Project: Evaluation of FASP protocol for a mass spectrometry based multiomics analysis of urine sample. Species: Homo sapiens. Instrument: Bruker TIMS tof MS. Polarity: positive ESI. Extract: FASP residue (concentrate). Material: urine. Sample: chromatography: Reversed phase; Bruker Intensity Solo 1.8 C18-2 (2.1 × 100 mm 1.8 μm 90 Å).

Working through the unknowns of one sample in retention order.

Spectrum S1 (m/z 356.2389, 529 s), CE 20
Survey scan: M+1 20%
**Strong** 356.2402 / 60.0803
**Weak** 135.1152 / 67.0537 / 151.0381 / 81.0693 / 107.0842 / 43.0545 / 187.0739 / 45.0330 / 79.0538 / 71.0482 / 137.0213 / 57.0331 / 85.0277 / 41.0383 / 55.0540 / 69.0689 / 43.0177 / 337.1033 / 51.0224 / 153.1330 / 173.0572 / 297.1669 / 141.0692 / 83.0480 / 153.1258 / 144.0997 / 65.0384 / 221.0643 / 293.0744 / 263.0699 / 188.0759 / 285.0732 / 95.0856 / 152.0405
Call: Best ion formula, uncertain: C19H34NO5+. A better scan would help confirm this.
Fragment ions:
  356.2402 = C19H34NO5+ (precursor)
  297.1669 = C16H25O5+ (C3H9N lost)
  187.0739 = C12H11O2+ (C7H23NO3 lost)
  153.1258 = C10H17O+
  151.0381 = C8H7O3+
  141.0692 = C11H9+
  135.1152 = C10H15+
  107.0842 = C8H11+
  95.0856 = C7H11+
  85.0277 = C4H5O2+
  83.0480 = C5H7O+
  81.0693 = C6H9+
  79.0538 = C6H7+
  71.0482 = C4H7O+
  69.0689 = C5H9+
  67.0537 = C5H7+
  65.0384 = C5H5+
  60.0803 = C3H10N+
  57.0331 = C3H5O+
  55.0540 = C4H7+
  51.0224 = C4H3+
  45.0330 = C2H5O+
  43.0545 = C3H7+
  43.0177 = C2H3O+
  41.0383 = C3H5+

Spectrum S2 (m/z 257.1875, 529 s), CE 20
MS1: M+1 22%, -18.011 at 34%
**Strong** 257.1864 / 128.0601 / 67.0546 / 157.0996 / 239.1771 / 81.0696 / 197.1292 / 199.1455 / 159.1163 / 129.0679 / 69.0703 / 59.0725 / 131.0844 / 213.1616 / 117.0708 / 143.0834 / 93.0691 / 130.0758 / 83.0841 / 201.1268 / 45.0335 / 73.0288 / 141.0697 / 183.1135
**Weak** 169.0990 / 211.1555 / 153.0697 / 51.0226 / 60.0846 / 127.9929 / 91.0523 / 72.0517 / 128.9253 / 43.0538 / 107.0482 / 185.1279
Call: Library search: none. Formula: undetermined. Losses from the precursor: H2O to 239.1771, C4H8 to 201.1268. Low-mass fragments fit 157.0996 C12H13+, 131.0844 C10H11+, 107.0482 C7H7O+, 93.0691 C7H9+, 81.0696 C6H9+, 51.0226 C4H3+, 45.0335 C2H5O+, 43.0538 C3H7+.

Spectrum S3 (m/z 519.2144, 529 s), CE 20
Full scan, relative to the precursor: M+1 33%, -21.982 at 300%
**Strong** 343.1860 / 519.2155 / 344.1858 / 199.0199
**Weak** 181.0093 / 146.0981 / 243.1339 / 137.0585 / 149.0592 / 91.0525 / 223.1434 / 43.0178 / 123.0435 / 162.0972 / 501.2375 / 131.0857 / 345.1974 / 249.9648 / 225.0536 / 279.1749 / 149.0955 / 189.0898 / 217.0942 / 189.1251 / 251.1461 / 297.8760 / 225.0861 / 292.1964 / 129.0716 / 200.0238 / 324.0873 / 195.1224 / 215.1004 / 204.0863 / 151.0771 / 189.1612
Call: Best ion formula, uncertain: C25H36NaO10+.
Fragment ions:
  519.2155 = C25H36NaO10+ (precursor)
  343.1860 = C19H28NaO4+ (C6H8O6 lost)
  243.1339 = C14H20NaO2+
  225.0861 = C13H14NaO2+
  225.0536 = C14H9O3+
  199.0199 = C6H8NaO6+
  189.1251 = C13H17O+
  189.0898 = C12H13O2+
  181.0093 = C6H6NaO5+
  149.0955 = C10H13O+
  149.0592 = C9H9O2+
  137.0585 = C8H9O2+
  123.0435 = C7H7O2+
  43.0178 = C2H3O+

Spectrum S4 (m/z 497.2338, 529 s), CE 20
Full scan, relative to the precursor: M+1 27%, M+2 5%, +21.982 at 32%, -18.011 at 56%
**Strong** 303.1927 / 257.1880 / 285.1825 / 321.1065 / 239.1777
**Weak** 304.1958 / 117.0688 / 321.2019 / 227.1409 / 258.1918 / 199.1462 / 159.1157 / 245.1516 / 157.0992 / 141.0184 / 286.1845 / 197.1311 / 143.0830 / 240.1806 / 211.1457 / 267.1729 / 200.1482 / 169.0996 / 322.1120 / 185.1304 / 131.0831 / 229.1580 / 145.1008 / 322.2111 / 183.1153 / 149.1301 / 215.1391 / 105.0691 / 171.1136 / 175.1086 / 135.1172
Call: C25H37O10+; most likely C25H36O10 as [M+H]+. No structure assigned.
Fragment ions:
  303.1927 = C19H27O3+ (C6H10O7 lost)
  285.1825 = C19H25O2+
  267.1729 = C19H23O+
  257.1880 = C18H25O+
  245.1516 = C16H21O2+
  239.1777 = C18H23+
  227.1409 = C16H19O+
  211.1457 = C16H19+
  199.1462 = C15H19+
  197.1311 = C15H17+
  185.1304 = C14H17+
  169.0996 = C13H13+
  159.1157 = C12H15+
  157.0992 = C12H13+
  117.0688 = C9H9+

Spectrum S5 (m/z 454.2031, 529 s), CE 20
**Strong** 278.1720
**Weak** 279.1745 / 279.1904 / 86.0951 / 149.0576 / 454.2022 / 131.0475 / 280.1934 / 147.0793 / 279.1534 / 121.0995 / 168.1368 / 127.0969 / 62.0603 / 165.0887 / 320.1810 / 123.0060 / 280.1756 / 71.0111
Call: C22H32NO9+; most likely C22H31NO9 as [M+H]+. No structure assigned.

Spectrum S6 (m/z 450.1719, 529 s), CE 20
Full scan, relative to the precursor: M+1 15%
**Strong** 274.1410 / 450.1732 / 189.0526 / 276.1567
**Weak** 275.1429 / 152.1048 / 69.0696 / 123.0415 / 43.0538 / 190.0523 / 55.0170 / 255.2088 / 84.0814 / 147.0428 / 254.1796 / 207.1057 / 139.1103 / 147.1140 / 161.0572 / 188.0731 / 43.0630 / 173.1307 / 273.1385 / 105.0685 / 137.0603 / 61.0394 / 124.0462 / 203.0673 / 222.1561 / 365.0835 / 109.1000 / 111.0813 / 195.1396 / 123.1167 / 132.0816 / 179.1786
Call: Best ion formula, uncertain: C22H28NO9+.
Structure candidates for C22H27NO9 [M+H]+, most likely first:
  O=C(O)C1OC(Oc2cc(C=CC=CC(=O)N3CCCCC3)ccc2O)C(O)C(O)C1O (0.06)
  CN1CCC23C=CC(O)CC2Oc2c(OC4OC(C(=O)O)C(O)C(O)C4O)ccc(c23)C1 (0.04)
  O=C(O)C1OC(Oc2ccc3c4c2OC2C(O)CCC5C(C3)NCCC452)C(O)C(O)C1O (0.04)
  something else (0.86)
Fragment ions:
  450.1732 = C22H28NO9+ (precursor)
  365.0835 = C17H17O9+ (C5H11N lost)
  276.1567 = C16H22NO3+ (C6H6O6 lost)
  274.1410 = C16H20NO3+ (C6H8O6 lost)
  255.2088 = C19H27+ (C3HNO9 lost)
  189.0526 = C11H9O3+
  179.1786 = C13H23+
  173.1307 = C13H17+
  147.0428 = C9H7O2+
  139.1103 = C9H15O+
  123.1167 = C9H15+
  109.1000 = C8H13+
  105.0685 = C8H9+
  69.0696 = C5H9+
  55.0170 = C3H3O+
  43.0538 = C3H7+

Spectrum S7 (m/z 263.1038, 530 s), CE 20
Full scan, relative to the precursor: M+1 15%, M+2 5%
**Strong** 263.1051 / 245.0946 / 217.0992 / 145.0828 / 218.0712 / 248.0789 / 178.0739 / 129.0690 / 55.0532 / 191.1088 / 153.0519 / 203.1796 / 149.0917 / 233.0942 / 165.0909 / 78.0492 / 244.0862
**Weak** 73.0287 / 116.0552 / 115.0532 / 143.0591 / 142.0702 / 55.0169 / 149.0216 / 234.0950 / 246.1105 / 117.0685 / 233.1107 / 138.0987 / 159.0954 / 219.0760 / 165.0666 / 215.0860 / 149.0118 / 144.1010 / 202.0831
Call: Ion formula C18H15O2+; adduct and structure open. Another ion of the same compound would help confirm this. Much of the strong signal is not assigned to this ion.

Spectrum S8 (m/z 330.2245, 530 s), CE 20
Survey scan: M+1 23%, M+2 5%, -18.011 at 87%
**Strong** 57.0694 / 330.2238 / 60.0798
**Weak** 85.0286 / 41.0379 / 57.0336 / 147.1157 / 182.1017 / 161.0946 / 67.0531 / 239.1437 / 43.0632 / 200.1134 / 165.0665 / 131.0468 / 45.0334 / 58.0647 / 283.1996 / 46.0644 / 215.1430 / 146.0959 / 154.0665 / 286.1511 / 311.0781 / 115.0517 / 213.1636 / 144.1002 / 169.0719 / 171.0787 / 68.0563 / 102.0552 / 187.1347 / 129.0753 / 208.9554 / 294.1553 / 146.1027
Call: Best ion formula, uncertain: C17H32NO5+.
Fragment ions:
  330.2238 = C17H32NO5+ (precursor)
  182.1017 = C6H16NO5+ (C11H16 lost)
  171.0787 = C12H11O+ (C5H21NO4 lost)
  161.0946 = C11H13O+ (C6H19NO4 lost)
  147.1157 = C11H15+ (C6H17NO5 lost)
  146.0959 = C10H12N+ (C7H20O5 lost)
  144.1002 = C7H14NO2+ (C10H18O3 lost)
  85.0286 = C4H5O2+
  67.0531 = C5H7+
  60.0798 = C3H10N+
  58.0647 = C3H8N+
  57.0694 = C4H9+
  57.0336 = C3H5O+
  46.0644 = C2H8N+
  45.0334 = C2H5O+
  41.0379 = C3H5+

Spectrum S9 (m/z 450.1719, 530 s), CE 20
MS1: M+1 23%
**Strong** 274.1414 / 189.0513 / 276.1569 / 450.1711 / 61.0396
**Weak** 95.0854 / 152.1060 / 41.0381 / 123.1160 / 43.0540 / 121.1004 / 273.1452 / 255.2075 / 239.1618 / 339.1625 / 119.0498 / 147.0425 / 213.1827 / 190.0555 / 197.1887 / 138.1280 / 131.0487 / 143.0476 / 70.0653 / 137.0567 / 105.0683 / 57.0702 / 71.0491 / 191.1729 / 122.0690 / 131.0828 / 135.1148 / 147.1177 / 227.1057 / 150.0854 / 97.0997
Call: Best ion formula, uncertain: C22H28NO9+.
Structure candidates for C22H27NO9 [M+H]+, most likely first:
  O=C(O)C1OC(Oc2ccc3c4c2OC2C(O)CCC5C(C3)NCCC452)C(O)C(O)C1O (0.04)
  O=C(O)C1OC(Oc2cc(C=CC=CC(=O)N3CCCCC3)ccc2O)C(O)C(O)C1O (0.04)
  CN1CCC23C=CC(O)CC2Oc2c(OC4OC(C(=O)O)C(O)C(O)C4O)ccc(c23)C1 (0.04)
  something else (0.88)
Fragment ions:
  450.1711 = C22H28NO9+ (precursor)
  276.1569 = C16H22NO3+ (C6H6O6 lost)
  274.1414 = C16H20NO3+ (C6H8O6 lost)
  239.1618 = C14H23O3+
  227.1057 = C15H15O2+
  152.1060 = C9H14NO+
  147.0425 = C9H7O2+
  143.0476 = C10H7O+
  131.0487 = C9H7O+
  123.1160 = C9H15+
  121.1004 = C9H13+
  105.0683 = C8H9+
  97.0997 = C7H13+
  95.0854 = C7H11+
  71.0491 = C4H7O+
  70.0653 = C4H8N+
  57.0702 = C4H9+
  43.0540 = C3H7+
  41.0381 = C3H5+

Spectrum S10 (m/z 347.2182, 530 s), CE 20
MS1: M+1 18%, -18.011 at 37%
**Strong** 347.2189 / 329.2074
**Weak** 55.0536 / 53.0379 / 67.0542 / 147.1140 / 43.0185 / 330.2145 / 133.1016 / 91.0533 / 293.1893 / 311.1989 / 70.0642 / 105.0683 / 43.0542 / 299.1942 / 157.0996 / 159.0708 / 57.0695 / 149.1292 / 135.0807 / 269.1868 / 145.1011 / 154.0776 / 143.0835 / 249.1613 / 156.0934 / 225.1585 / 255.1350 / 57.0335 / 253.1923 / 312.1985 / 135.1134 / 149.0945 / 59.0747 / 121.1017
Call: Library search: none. Formula: undetermined. Losses from the precursor: H2O to 329.2074, 2 H2O to 311.1989. Low-mass fragments fit 157.0996 C12H13+, 91.0533 C7H7+, 70.0642 C4H8N+, 67.0542 C5H7+, 57.0695 C4H9+, 57.0335 C3H5O+, 55.0536 C4H7+, 53.0379 C4H5+, 43.0542 C3H7+.

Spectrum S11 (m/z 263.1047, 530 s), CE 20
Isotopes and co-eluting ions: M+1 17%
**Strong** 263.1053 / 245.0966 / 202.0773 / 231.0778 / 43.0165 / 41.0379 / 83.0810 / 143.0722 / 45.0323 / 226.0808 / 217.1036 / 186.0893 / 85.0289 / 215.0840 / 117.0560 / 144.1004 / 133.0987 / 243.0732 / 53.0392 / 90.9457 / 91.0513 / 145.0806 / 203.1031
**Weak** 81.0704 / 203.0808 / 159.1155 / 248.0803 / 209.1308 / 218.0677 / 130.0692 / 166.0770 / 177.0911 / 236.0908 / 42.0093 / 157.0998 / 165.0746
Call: Ion formula C18H15O2+; adduct and structure open. Another ion of the same compound would help confirm this.

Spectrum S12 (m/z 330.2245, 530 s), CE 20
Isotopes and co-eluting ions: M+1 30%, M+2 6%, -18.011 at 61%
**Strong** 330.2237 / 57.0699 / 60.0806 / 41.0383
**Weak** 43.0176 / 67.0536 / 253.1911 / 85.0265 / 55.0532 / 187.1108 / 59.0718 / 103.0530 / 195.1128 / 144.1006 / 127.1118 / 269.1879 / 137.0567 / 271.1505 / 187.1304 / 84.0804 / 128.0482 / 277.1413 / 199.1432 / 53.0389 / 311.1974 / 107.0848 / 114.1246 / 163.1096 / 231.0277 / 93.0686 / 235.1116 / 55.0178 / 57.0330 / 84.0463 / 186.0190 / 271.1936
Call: Best ion formula, uncertain: C17H32NO5+.
Fragment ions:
  330.2237 = C17H32NO5+ (precursor)
  163.1096 = C11H15O+ (C6H17NO4 lost)
  144.1006 = C7H14NO2+ (C10H18O3 lost)
  128.0482 = C9H6N+
  127.1118 = C8H15O+
  107.0848 = C8H11+
  103.0530 = C8H7+
  93.0686 = C7H9+
  84.0804 = C5H10N+
  67.0536 = C5H7+
  60.0806 = C3H10N+
  57.0699 = C4H9+
  57.0330 = C3H5O+
  55.0532 = C4H7+
  55.0178 = C3H3O+
  53.0389 = C4H5+
  43.0176 = C2H3O+
  41.0383 = C3H5+

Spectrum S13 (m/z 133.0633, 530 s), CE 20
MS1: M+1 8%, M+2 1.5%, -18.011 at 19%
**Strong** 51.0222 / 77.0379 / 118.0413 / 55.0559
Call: C9H9O+; most likely C9H8O as [M+H]+. No structure assigned.
Structure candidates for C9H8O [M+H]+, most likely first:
  3-methyl-9-oxabicyclo[4.2.1]nona-1,3,5,7-tetraene, CC1=CC=c2ccc(o2)=C1 (0.18)
  Acrylophenone, C=CC(=O)c1ccccc1 (0.10)
  1-Eth-1-ynyl-4-methoxybenzene, C#Cc1ccc(OC)cc1 (0.07)
  2-(3-methylphenyl)ethynol, Cc1cccc(C#CO)c1 (0.03)
  something else (0.62)
Fragment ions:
  118.0413 = C8H6O+•
  77.0379 = C6H5+ (C3H4O lost)
  51.0222 = C4H3+ (C5H6O lost)

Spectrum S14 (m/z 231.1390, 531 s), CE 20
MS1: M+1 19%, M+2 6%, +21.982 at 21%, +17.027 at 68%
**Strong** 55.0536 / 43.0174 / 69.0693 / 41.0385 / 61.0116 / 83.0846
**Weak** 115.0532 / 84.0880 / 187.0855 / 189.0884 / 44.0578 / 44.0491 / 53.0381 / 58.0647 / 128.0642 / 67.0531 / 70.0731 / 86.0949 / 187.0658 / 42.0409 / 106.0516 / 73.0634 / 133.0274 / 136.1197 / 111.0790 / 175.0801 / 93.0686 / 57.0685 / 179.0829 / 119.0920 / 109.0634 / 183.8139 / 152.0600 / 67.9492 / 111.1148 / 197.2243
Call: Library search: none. Formula: undetermined. Low-mass fragments fit 83.0846 C6H11+, 69.0693 C5H9+, 55.0536 C4H7+, 53.0381 C4H5+, 43.0174 C2H3O+, 41.0385 C3H5+.

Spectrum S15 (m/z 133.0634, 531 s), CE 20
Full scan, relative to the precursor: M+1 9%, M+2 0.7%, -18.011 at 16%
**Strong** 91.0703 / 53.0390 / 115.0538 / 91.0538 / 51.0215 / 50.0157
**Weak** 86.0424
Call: Ion formula C9H9O+; adduct and structure open.
Structure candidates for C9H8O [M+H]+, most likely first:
  2-methylbenzofuran, Cc1cc2ccccc2o1 (0.24)
  3-cyclopenta-2,4-dien-1-ylfuran, C1=CC(c2ccoc2)C=C1 (0.10)
  4-ethynylcyclohexa-1,5-diene-1-carbaldehyde, C#CC1C=CC(C=O)=CC1 (0.07)
  something else (0.59)
Fragment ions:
  115.0538 = C9H7+ (H2O lost)
  91.0538 = C7H7+ (C2H2O lost)
  53.0390 = C4H5+ (C5H4O lost)
  50.0157 = C4H2+•

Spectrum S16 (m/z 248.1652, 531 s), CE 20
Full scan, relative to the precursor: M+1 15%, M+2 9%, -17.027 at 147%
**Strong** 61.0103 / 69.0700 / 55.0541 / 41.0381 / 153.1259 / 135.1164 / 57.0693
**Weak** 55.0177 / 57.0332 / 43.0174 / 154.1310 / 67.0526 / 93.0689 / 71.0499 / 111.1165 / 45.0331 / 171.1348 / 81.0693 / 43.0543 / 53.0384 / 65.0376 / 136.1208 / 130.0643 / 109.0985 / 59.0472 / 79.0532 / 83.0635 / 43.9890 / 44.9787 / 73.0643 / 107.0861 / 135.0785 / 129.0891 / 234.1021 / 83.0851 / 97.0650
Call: Best ion formula, uncertain: C12H26NO2S+.
Fragment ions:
  153.1259 = C10H17O+ (C2H9NOS lost)
  135.1164 = C10H15+ (C2H11NO2S lost)
  135.0785 = C9H11O+ (C3H15NOS lost)
  129.0891 = C7H13O2+ (C5H13NS lost)
  111.1165 = C8H15+ (C4H11NO2S lost)
  93.0689 = C7H9+ (C5H17NO2S lost)
  81.0693 = C6H9+ (C6H17NO2S lost)
  79.0532 = C6H7+ (C6H19NO2S lost)
  73.0643 = C4H9O+ (C8H17NOS lost)
  69.0700 = C5H9+ (C7H17NO2S lost)
  65.0376 = C5H5+ (C7H21NO2S lost)
  61.0103 = C2H5S+ (C10H21NO2 lost)
  57.0693 = C4H9+ (C8H17NO2S lost)
  57.0332 = C3H5O+ (C9H21NOS lost)
  55.0541 = C4H7+ (C8H19NO2S lost)
  55.0177 = C3H3O+ (C9H23NOS lost)
  53.0384 = C4H5+ (C8H21NO2S lost)
  45.0331 = C2H5O+
  44.9787 = CHS+
  43.0543 = C3H7+
  43.0174 = C2H3O+
  41.0381 = C3H5+
